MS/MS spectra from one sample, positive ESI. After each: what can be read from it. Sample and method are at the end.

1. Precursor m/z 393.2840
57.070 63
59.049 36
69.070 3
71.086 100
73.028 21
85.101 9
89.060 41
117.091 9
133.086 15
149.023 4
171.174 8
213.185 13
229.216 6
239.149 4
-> Tentative composition C20H41O7+. Another ion of the same compound would help confirm this. (p = 0.71). Retention time: 6.8 min.
Peak formulas, by exact mass: m/z 57.070 C4H9+ | m/z 59.049 C3H7O+ | m/z 71.086 C5H11+ | m/z 73.028 C3H5O2+ | m/z 85.101 C6H13+ | m/z 89.060 C4H9O2+ | m/z 117.091 C6H13O2+ | m/z 133.086 C6H13O3+ | m/z 171.174 C11H23O+ | m/z 213.185 C13H25O2+ | m/z 229.216 C14H29O2+

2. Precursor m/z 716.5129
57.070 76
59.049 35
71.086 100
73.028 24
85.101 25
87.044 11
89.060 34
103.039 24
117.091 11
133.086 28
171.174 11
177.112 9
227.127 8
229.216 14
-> Tentatively CCCCCCCCCCCCCOCCOCCOCCOCCOCCOCCOCCOCCOCCOCCOCC(=O)O or a related isomer (C35H70O13, [M+NH4]+). (p = 0.54). Retention time: 7.6 min.
Peak formulas, by exact mass: m/z 57.070 C4H9+ | m/z 59.049 C3H7O+ | m/z 71.086 C5H11+ | m/z 73.028 C3H5O2+ | m/z 85.101 C6H13+ | m/z 87.044 C4H7O2+ | m/z 89.060 C4H9O2+ | m/z 103.039 C4H7O3+ | m/z 117.091 C6H13O2+ | m/z 133.086 C6H13O3+ | m/z 171.174 C11H23O+ | m/z 177.112 C8H17O4+ | m/z 227.127 C12H19O4+ | m/z 229.216 C14H29O2+
Candidates for C35H70O13 [M+NH4]+, with the chance of each: 54% CCCCCCCCCCCCCOCCOCCOCCOCCOCCOCCOCCOCCOCCOCCOCC(=O)O | 46% not listed

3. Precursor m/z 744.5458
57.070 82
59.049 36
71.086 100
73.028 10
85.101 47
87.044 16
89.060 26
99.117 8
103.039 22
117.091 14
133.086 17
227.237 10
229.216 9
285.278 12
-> Tentatively CCCCCCCCCCCCCCCOCCOCCOCCOCCOCCOCCOCCOCCOCCOCCOCC(=O)O or a related isomer (C37H74O13, [M+NH4]+). (p = 0.53). Retention time: 8.2 min.
Peak formulas, by exact mass: m/z 57.070 C4H9+ | m/z 59.049 C3H7O+ | m/z 71.086 C5H11+ | m/z 73.028 C3H5O2+ | m/z 85.101 C6H13+ | m/z 87.044 C4H7O2+ | m/z 89.060 C4H9O2+ | m/z 99.117 C7H15+ | m/z 103.039 C4H7O3+ | m/z 117.091 C6H13O2+ | m/z 133.086 C6H13O3+ | m/z 227.237 C15H31O+ | m/z 229.216 C14H29O2+ | m/z 285.278 C18H37O2+
Candidates for C37H74O13 [M+NH4]+, with the chance of each: 53% CCCCCCCCCCCCCCCOCCOCCOCCOCCOCCOCCOCCOCCOCCOCCOCC(=O)O | 47% not listed

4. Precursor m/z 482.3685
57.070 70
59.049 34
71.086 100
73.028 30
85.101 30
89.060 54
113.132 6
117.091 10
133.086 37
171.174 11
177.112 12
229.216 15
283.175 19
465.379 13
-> Likely formula C24H48O8 ([M+NH4]+, ion C24H52NO8+). (p = 0.75). Retention time: 7.5 min.
Peak formulas, by exact mass: m/z 57.070 C4H9+ | m/z 59.049 C3H7O+ | m/z 71.086 C5H11+ | m/z 73.028 C3H5O2+ | m/z 85.101 C6H13+ | m/z 89.060 C4H9O2+ | m/z 113.132 C8H17+ | m/z 117.091 C6H13O2+ | m/z 133.086 C6H13O3+ | m/z 171.174 C11H23O+ | m/z 177.112 C8H17O4+ | m/z 229.216 C14H29O2+ | m/z 283.175 C12H27O7+

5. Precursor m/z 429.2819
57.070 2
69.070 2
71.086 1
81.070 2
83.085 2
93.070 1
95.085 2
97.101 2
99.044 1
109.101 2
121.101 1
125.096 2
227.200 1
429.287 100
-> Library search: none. No formula scored well. By mass alone: 125.096 C8H13O+, 121.101 C9H13+, 109.101 C8H13+, 99.044 C5H7O2+, 97.101 C7H13+, 95.085 C7H11+, 93.070 C7H9+, 83.085 C6H11+, 81.070 C6H9+, 71.086 C5H11+, 69.070 C5H9+, 57.070 C4H9+. Retention time: 6.3 min.

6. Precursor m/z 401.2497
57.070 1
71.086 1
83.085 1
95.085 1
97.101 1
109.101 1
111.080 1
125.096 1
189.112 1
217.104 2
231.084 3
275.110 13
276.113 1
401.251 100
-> Likely formula C19H38O7 ([M+Na]+, ion C19H38NaO7+). Another ion of the same compound would help confirm this. (p = 0.83). Retention time: 6.1 min.
Peak formulas, by exact mass: m/z 57.070 C4H9+ | m/z 71.086 C5H11+ | m/z 83.085 C6H11+ | m/z 95.085 C7H11+ | m/z 97.101 C7H13+ | m/z 109.101 C8H13+ | m/z 111.080 C7H11O+ | m/z 125.096 C8H13O+ | m/z 189.112 C9H17O4+ | m/z 217.104 C8H18NaO5+ | m/z 231.084 C8H16NaO6+ | m/z 275.110 C10H20NaO7+ | m/z 401.251 precursor

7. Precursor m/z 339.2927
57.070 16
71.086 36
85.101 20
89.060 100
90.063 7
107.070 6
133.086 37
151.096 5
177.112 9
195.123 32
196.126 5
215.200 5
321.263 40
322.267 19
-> Likely formula C17H36O5 ([M+NH4]+, ion C17H40NO5+). The selected precursor is its M+1 isotope peak. (p = 0.78). Retention time: 6.1 min.

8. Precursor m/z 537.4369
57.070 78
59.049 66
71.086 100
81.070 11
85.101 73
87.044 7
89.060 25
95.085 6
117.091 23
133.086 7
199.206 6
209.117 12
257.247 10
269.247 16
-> Tentative composition C29H61O8+. Another ion of the same compound would help confirm this. (p = 0.59). Retention time: 8.3 min.
Peak formulas, by exact mass: m/z 57.070 C4H9+ | m/z 59.049 C3H7O+ | m/z 71.086 C5H11+ | m/z 81.070 C6H9+ | m/z 85.101 C6H13+ | m/z 87.044 C4H7O2+ | m/z 95.085 C7H11+ | m/z 117.091 C6H13O2+ | m/z 199.206 C13H27O+ | m/z 209.117 C12H17O3+ | m/z 257.247 C16H33O2+ | m/z 269.247 C17H33O2+

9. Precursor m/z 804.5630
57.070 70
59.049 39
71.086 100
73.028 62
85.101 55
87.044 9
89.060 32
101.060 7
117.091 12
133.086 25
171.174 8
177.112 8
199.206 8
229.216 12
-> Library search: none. No formula scored well. By mass alone: 171.174 C11H23O+, 133.086 C6H13O3+, 117.091 C6H13O2+, 101.060 C5H9O2+, 89.060 C4H9O2+, 87.044 C4H7O2+, 85.101 C6H13+, 73.028 C3H5O2+, 71.086 C5H11+, 59.049 C3H7O+, 57.070 C4H9+. Often a marker: 133.086 (polyethylene glycol unit), 89.060 (polyethylene glycol unit); isomers are possible. Retention time: 7.6 min.

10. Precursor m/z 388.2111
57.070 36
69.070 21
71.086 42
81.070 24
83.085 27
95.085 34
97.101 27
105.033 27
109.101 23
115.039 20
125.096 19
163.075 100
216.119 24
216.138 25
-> Tentative composition C22H30NO5+. A better scan would help confirm this. (p = 0.78). Retention time: 6.8 min.
Peak formulas, by exact mass: m/z 57.070 C4H9+ | m/z 69.070 C5H9+ | m/z 71.086 C5H11+ | m/z 81.070 C6H9+ | m/z 83.085 C6H11+ | m/z 95.085 C7H11+ | m/z 97.101 C7H13+ | m/z 105.033 C7H5O+ | m/z 109.101 C8H13+ | m/z 115.039 C5H7O3+ | m/z 125.096 C8H13O+ | m/z 163.075 C10H11O2+ | m/z 216.138 C14H18NO+

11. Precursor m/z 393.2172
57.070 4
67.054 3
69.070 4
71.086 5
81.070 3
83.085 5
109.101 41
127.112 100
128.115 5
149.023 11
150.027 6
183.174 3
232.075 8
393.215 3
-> Likely formula C24H25NO3 ([M+NH4]+, ion C24H29N2O3+). (p = 0.74). Retention time: 6.6 min.
Peak formulas, by exact mass: m/z 57.070 C4H9+ | m/z 69.070 C5H9+ | m/z 71.086 C5H11+ | m/z 83.085 C6H11+ | m/z 109.101 C8H13+ | m/z 127.112 C8H15O+ | m/z 149.023 C8H5O3+ | m/z 232.075 C16H10NO+ | m/z 393.215 precursor

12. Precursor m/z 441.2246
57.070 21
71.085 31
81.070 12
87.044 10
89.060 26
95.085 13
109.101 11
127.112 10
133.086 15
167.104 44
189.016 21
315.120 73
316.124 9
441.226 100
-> Tentative composition C24H34NaO6+. (p = 0.60). Retention time: 6.6 min.
Peak formulas, by exact mass: m/z 57.070 C4H9+ | m/z 71.085 C5H11+ | m/z 81.070 C6H9+ | m/z 87.044 C4H7O2+ | m/z 95.085 C7H11+ | m/z 109.101 C8H13+ | m/z 127.112 C8H15O+ | m/z 167.104 C8H16NaO2+ | m/z 189.016 C8H6NaO4+ | m/z 315.120 C16H20NaO5+ | m/z 441.226 precursor

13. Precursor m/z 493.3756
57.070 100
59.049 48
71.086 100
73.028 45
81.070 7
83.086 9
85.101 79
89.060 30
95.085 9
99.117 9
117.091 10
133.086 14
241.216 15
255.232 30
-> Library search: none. No formula scored well. By mass alone: 133.086 C6H13O3+, 117.091 C6H13O2+, 99.117 C7H15+, 95.085 C7H11+, 89.060 C4H9O2+, 85.101 C6H13+, 83.086 C6H11+, 81.070 C6H9+, 73.028 C3H5O2+, 71.086 C5H11+, 59.049 C3H7O+, 57.070 C4H9+. Often a marker: 89.060 (polyethylene glycol unit); isomers are possible. Retention time: 8.2 min.

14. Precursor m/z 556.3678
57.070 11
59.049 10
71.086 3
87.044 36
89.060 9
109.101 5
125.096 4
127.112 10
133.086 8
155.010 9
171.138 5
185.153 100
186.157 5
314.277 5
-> Likely formula C26H50O11 ([M+NH4]+, ion C26H54NO11+). A better scan would help confirm this. (p = 0.85). Retention time: 6.3 min.
Peak formulas, by exact mass: m/z 57.070 C4H9+ | m/z 59.049 C3H7O+ | m/z 87.044 C4H7O2+ | m/z 89.060 C4H9O2+ | m/z 109.101 C8H13+ | m/z 127.112 C8H15O+ | m/z 133.086 C6H13O3+ | m/z 171.138 C10H19O2+ | m/z 185.153 C11H21O2+

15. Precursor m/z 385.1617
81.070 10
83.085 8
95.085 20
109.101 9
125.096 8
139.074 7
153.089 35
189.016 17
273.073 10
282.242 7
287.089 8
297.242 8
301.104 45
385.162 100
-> Tentative composition C20H26NaO6+. (p = 0.86). Retention time: 5.3 min.
Peak formulas, by exact mass: m/z 81.070 C6H9+ | m/z 83.085 C6H11+ | m/z 95.085 C7H11+ | m/z 109.101 C8H13+ | m/z 125.096 C8H13O+ | m/z 139.074 C6H12NaO2+ | m/z 153.089 C7H14NaO2+ | m/z 189.016 C8H6NaO4+ | m/z 273.073 C13H14NaO5+ | m/z 287.089 C14H16NaO5+ (loss of C6H10O) | m/z 301.104 C15H18NaO5+ (loss of C5H8O) | m/z 385.162 precursor

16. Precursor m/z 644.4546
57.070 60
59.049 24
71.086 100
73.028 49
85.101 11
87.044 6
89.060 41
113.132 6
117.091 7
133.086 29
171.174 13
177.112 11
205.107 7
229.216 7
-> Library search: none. Ranked ion formulas (unconfirmed): C35H66NO7S+, score 0.08. By mass alone: 171.174 C11H23O+, 133.086 C6H13O3+, 117.091 C6H13O2+, 113.132 C8H17+, 89.060 C4H9O2+, 87.044 C4H7O2+, 85.101 C6H13+, 73.028 C3H5O2+, 71.086 C5H11+, 59.049 C3H7O+, 57.070 C4H9+. Often a marker: 133.086 (polyethylene glycol unit), 89.060 (polyethylene glycol unit); isomers are possible. Retention time: 7.0 min.

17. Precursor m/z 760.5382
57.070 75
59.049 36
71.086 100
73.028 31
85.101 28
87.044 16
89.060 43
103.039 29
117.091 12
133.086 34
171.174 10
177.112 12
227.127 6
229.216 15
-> Tentatively CCCCCCCCCCCCCOCCOCCOCCOCCOCCOCCOCCOCCOCCOCCOCCOCC(=O)O or a related isomer (C37H74O14, [M+NH4]+). Class: Carboxylic acids and derivatives. (p = 0.54). Retention time: 7.6 min.
Peak formulas, by exact mass: m/z 57.070 C4H9+ | m/z 59.049 C3H7O+ | m/z 71.086 C5H11+ | m/z 73.028 C3H5O2+ | m/z 85.101 C6H13+ | m/z 87.044 C4H7O2+ | m/z 89.060 C4H9O2+ | m/z 103.039 C4H7O3+ | m/z 117.091 C6H13O2+ | m/z 133.086 C6H13O3+ | m/z 171.174 C11H23O+ | m/z 177.112 C8H17O4+ | m/z 227.127 C12H19O4+ | m/z 229.216 C14H29O2+
Candidates for C37H74O14 [M+NH4]+, with the chance of each: 54% CCCCCCCCCCCCCOCCOCCOCCOCCOCCOCCOCCOCCOCCOCCOCCOCC(=O)O | 46% not listed

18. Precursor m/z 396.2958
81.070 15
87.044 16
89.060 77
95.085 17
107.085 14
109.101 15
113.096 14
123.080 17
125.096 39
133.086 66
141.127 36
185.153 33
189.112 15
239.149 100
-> Tentative composition C19H42NO7+. This spectrum alone may not be enough to confirm it. (p = 0.59). Retention time: 4.9 min.
Peak formulas, by exact mass: m/z 81.070 C6H9+ | m/z 87.044 C4H7O2+ | m/z 89.060 C4H9O2+ | m/z 95.085 C7H11+ | m/z 107.085 C8H11+ | m/z 109.101 C8H13+ | m/z 113.096 C7H13O+ | m/z 123.080 C8H11O+ | m/z 125.096 C8H13O+ | m/z 133.086 C6H13O3+ | m/z 141.127 C9H17O+ | m/z 185.153 C11H21O2+ | m/z 189.112 C9H17O4+ | m/z 239.149 C10H23O6+

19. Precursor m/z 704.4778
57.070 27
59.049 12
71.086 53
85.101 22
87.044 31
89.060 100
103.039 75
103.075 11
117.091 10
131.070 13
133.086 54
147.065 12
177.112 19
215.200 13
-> Tentative composition C33H70NO14+. (p = 0.51). Retention time: 6.2 min.
Peak formulas, by exact mass: m/z 57.070 C4H9+ | m/z 59.049 C3H7O+ | m/z 71.086 C5H11+ | m/z 85.101 C6H13+ | m/z 87.044 C4H7O2+ | m/z 89.060 C4H9O2+ | m/z 103.039 C4H7O3+ | m/z 103.075 C5H11O2+ | m/z 117.091 C6H13O2+ | m/z 131.070 C6H11O3+ | m/z 133.086 C6H13O3+ | m/z 147.065 C6H11O4+ | m/z 177.112 C8H17O4+ | m/z 215.200 C13H27O2+

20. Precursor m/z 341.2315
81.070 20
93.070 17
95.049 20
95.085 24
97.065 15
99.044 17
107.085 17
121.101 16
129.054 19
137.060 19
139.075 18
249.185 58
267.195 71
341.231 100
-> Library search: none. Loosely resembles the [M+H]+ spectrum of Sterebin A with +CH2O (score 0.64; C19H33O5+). Ranked ion formulas (unconfirmed): C19H33O5+, score 0.87. If C19H33O5+: peaks explained: 267.195 C16H27O3+, 249.185 C16H25O2+, 139.075 C8H11O2+, 137.060 C8H9O2+, 129.054 C6H9O3+, 121.101 C9H13+, 107.085 C8H11+, 99.044 C5H7O2+, 97.065 C6H9O+, 95.085 C7H11+, 95.049 C6H7O+, 93.070 C7H9+, 81.070 C6H9+. Retention time: 5.0 min.

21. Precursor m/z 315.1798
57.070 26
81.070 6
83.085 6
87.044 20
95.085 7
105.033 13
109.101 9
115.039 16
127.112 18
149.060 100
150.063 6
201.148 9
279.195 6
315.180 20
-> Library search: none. Ranked ion formulas (unconfirmed): C16H27O6+, score 0.81. If C16H27O6+: assigned ions: 201.148 C11H21O3+, 149.060 C9H9O2+, 127.112 C8H15O+, 115.039 C5H7O3+, 109.101 C8H13+, 105.033 C7H5O+, 95.085 C7H11+, 87.044 C4H7O2+, 83.085 C6H11+, 81.070 C6H9+, 57.070 C4H9+. Retention time: 5.3 min.

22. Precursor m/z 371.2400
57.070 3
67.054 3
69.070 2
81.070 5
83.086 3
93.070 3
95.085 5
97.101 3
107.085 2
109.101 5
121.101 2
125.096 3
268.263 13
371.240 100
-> Tentative composition C18H36NaO6+. This spectrum alone may not be enough to confirm it. (p = 0.67). Retention time: 6.0 min.
Peak formulas, by exact mass: m/z 57.070 C4H9+ | m/z 67.054 C5H7+ | m/z 69.070 C5H9+ | m/z 81.070 C6H9+ | m/z 83.086 C6H11+ | m/z 93.070 C7H9+ | m/z 95.085 C7H11+ | m/z 97.101 C7H13+ | m/z 107.085 C8H11+ | m/z 109.101 C8H13+ | m/z 121.101 C9H13+ | m/z 125.096 C8H13O+ | m/z 371.240 precursor

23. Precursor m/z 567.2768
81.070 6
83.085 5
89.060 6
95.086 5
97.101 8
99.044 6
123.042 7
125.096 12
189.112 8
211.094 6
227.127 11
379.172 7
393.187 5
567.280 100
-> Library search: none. Ranked ion formulas (unconfirmed): C27H44NaO11+, score 0.31. By mass alone: 125.096 C8H13O+, 99.044 C5H7O2+, 97.101 C7H13+, 95.086 C7H11+, 89.060 C4H9O2+, 83.085 C6H11+, 81.070 C6H9+. Often a marker: 89.060 (polyethylene glycol unit); isomers are possible. Retention time: 5.5 min.

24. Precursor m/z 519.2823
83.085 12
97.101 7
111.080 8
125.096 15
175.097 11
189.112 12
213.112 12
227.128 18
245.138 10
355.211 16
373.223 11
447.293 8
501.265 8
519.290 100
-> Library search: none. No formula scored well. By mass alone: 125.096 C8H13O+, 111.080 C7H11O+, 97.101 C7H13+, 83.085 C6H11+. Retention time: 4.9 min.

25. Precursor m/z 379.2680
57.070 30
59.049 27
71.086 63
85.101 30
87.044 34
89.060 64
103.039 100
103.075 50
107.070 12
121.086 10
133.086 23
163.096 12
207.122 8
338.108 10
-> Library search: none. Ranked ion formulas (unconfirmed): C19H39O7+, score 0.32. By mass alone: 163.096 C7H15O4+, 133.086 C6H13O3+, 121.086 C5H13O3+, 107.070 C4H11O3+, 103.075 C5H11O2+, 103.039 C4H7O3+, 89.060 C4H9O2+, 87.044 C4H7O2+, 85.101 C6H13+, 71.086 C5H11+, 59.049 C3H7O+, 57.070 C4H9+. Often a marker: 133.086 (polyethylene glycol unit), 89.060 (polyethylene glycol unit); isomers are possible. Retention time: 6.2 min.

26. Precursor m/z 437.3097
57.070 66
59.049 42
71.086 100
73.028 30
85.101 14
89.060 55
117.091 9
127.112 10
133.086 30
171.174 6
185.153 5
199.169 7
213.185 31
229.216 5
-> Tentative composition C22H45O8+. Another ion of the same compound would help confirm this. (p = 0.52). Retention time: 6.8 min.
Peak formulas, by exact mass: m/z 57.070 C4H9+ | m/z 59.049 C3H7O+ | m/z 71.086 C5H11+ | m/z 73.028 C3H5O2+ | m/z 85.101 C6H13+ | m/z 89.060 C4H9O2+ | m/z 117.091 C6H13O2+ | m/z 127.112 C8H15O+ | m/z 133.086 C6H13O3+ | m/z 171.174 C11H23O+ | m/z 185.153 C11H21O2+ | m/z 199.169 C12H23O2+ | m/z 213.185 C13H25O2+ | m/z 229.216 C14H29O2+

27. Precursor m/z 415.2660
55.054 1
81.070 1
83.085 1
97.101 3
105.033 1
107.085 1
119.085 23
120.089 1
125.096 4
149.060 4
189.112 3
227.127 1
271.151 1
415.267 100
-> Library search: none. Ranked ion formulas (unconfirmed): C20H40NaO7+, score 0.11. By mass alone: 125.096 C8H13O+, 119.085 C9H11+, 107.085 C8H11+, 97.101 C7H13+, 83.085 C6H11+. Retention time: 6.0 min.

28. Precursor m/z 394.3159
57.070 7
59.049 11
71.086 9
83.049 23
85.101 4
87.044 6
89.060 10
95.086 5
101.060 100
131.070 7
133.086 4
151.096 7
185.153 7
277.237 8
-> Tentative composition C20H44NO6+. (p = 0.63). Retention time: 6.3 min.
Peak formulas, by exact mass: m/z 57.070 C4H9+ | m/z 59.049 C3H7O+ | m/z 71.086 C5H11+ | m/z 83.049 C5H7O+ | m/z 87.044 C4H7O2+ | m/z 89.060 C4H9O2+ | m/z 95.086 C7H11+ | m/z 101.060 C5H9O2+ | m/z 131.070 C6H11O3+ | m/z 151.096 C6H15O4+ | m/z 185.153 C11H21O2+ | m/z 277.237 C15H33O4+

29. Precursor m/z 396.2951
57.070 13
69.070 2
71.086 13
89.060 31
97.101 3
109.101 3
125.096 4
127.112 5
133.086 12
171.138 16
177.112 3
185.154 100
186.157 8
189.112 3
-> Tentative composition C19H42NO7+. (p = 0.51). Retention time: 5.7 min.
Peak formulas, by exact mass: m/z 57.070 C4H9+ | m/z 71.086 C5H11+ | m/z 89.060 C4H9O2+ | m/z 125.096 C8H13O+ | m/z 127.112 C8H15O+ | m/z 133.086 C6H13O3+ | m/z 171.138 C10H19O2+ | m/z 185.154 C11H21O2+

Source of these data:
Source given for the study: built environment
Instrument: Q Exactive
Sample metadata: setting: office building; extract: 50% ethanol; material: metal surface swab; method: C18 positive ESI Q Exactive Plus; surface location: building_door_handle
Study: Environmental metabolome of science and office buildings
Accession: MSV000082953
